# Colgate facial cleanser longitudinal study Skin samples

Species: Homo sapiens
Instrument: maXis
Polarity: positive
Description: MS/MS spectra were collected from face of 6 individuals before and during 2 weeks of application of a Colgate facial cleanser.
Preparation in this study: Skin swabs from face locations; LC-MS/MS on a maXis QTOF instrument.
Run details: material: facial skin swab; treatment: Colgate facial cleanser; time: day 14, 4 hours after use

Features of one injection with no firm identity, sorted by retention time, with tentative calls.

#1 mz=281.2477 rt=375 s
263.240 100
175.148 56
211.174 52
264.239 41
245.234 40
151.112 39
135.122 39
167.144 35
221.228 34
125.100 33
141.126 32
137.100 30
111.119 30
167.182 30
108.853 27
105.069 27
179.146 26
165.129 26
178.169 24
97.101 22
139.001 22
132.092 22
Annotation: Best ion formula, uncertain: C18H33O2+. Much of the strong signal is not assigned to this ion.

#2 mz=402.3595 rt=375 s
402.358 100 C23H48NO4+ (precursor)
283.265 92 C18H35O2+
400.342 28
284.266 23
239.236 7 C16H31O+
319.210 7
111.100 6
227.197 6
249.045 5
153.100 5
341.255 5
263.161 5
344.222 5
285.275 5
241.185 4
364.274 4
183.170 4
279.220 4
297.304 3
383.279 3
301.993 3
284.165 2
Annotation: [M]+ of C23H48NO4; a weak lead is 2-hexadecanoyloxyethyl-bis(2-hydroxyethyl)-methylazanium, CCCCCCCCCCCCCCCC(=O)OCC[N+](C)(CCO)CCO or something close to it. This scan alone may not settle the call. Confidence 0.64.
Candidates, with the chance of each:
- 64% 2-hexadecanoyloxyethyl-bis(2-hydroxyethyl)-methylazanium, CCCCCCCCCCCCCCCC(=O)OCC[N+](C)(CCO)CCO as [M]+
- 3% 2-[2-[2-(methylamino)ethoxy]ethoxy]ethyl hexadecanoate, CCCCCCCCCCCCCCCC(=O)OCCOCCOCCNC as [M+H]+
- 33% something else

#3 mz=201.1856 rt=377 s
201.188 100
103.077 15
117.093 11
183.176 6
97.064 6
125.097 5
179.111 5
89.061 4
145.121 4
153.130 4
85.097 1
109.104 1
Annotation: Neutral losses: H2O to 183.176. Low-mass fragments fit 89.061 C4H9O2+. Commonly read as 89.061 (polyethylene glycol unit), though other structures fit.

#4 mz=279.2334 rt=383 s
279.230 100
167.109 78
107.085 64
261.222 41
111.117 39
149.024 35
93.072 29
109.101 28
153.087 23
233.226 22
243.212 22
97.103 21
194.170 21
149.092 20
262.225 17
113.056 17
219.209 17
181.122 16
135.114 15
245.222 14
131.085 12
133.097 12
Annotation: Best ion formula, uncertain: C18H31O2+.

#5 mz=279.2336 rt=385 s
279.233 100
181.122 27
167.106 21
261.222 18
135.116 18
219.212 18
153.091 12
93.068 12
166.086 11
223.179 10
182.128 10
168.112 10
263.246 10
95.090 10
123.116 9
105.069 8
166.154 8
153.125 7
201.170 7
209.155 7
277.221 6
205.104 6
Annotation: Composition C18H31O2+; not identified further. This scan alone may not settle the call.

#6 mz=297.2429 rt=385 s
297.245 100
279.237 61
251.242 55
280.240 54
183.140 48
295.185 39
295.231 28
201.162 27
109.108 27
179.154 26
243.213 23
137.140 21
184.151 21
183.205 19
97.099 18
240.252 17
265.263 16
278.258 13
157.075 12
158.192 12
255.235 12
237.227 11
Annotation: Best ion formula, uncertain: C18H33O3+. Much of the strong signal is not assigned to this ion.

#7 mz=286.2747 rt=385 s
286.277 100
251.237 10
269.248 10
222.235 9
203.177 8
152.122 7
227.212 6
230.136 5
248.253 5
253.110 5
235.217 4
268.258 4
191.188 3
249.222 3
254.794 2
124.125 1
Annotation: Neutral losses: NH3 to 269.248, H2O + NH3 to 251.237. Tentative formulas, best first: C17H36NO2+ 0.47.

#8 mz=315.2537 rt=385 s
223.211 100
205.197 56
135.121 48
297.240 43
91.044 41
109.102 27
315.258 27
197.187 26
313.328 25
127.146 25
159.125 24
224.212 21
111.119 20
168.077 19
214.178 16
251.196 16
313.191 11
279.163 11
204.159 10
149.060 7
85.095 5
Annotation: Composition C18H35O4+; not identified further. This scan alone may not settle the call. Much of the strong signal is not assigned to this ion.
